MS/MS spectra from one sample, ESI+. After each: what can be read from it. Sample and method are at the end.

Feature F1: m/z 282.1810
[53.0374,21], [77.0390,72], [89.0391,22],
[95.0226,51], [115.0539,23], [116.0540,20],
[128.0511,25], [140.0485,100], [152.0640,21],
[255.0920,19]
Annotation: Small ions: 89.0391 C7H5+, 77.0390 C6H5+. No confident formula. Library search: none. Eluted at 1.6 min.

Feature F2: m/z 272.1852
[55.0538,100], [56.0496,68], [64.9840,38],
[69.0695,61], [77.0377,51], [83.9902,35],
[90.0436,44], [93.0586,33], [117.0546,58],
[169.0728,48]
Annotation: Best ion formula, uncertain: C14H26NO4+. Estimated probability 0.87. Eluted at 1.7 min.
Peak assignments: 55.0538 C4H7+; 56.0496 C3H6N+; 69.0695 C5H9+; 77.0377 C6H5+; 117.0546 C5H9O3+

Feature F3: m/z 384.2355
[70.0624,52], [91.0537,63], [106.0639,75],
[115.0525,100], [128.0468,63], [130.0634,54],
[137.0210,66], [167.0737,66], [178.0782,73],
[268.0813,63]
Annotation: No confident formula. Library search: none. Eluted at 1.7 min.

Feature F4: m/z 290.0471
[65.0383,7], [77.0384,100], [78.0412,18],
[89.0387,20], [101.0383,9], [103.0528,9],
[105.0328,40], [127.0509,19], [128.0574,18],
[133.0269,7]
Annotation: Best ion formula, uncertain: C14H12NO4S+. Estimated probability 0.60. Eluted at 1.7 min.
Peak assignments: 65.0383 C5H5+; 77.0384 C6H5+; 89.0387 C7H5+; 101.0383 C8H5+; 103.0528 C8H7+; 105.0328 C7H5O+; 133.0269 C8H5O2+

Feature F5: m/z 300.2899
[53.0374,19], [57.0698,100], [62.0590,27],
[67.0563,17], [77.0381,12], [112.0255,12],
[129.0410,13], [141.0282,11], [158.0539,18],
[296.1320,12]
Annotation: Likely formula C18H37NO2 ([M+H]+, ion C18H38NO2+). Estimated probability 0.89. Eluted at 2.7 min.
Peak assignments: 53.0374 C4H5+; 57.0698 C4H9+; 62.0590 C2H8NO+; 77.0381 C6H5+

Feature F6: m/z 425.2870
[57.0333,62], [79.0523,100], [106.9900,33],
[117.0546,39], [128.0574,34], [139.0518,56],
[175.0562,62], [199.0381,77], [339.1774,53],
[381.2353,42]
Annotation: Small ions: 57.0333 C3H5O+. No confident formula. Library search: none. Eluted at 2.8 min.

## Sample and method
Organism: Antarctic bacteria
Mass spectrometer: Agilent QTOF
Preparation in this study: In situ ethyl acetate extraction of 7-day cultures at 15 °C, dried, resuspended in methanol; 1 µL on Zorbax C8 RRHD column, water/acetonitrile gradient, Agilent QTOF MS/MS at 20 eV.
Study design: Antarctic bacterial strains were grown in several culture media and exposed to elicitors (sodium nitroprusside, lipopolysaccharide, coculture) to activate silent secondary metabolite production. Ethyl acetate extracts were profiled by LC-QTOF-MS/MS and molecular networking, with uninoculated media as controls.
Medium: M2
Study: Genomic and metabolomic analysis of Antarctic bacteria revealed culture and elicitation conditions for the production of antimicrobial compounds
Tags: Metabolome, Antarctic, Bacteria
MassIVE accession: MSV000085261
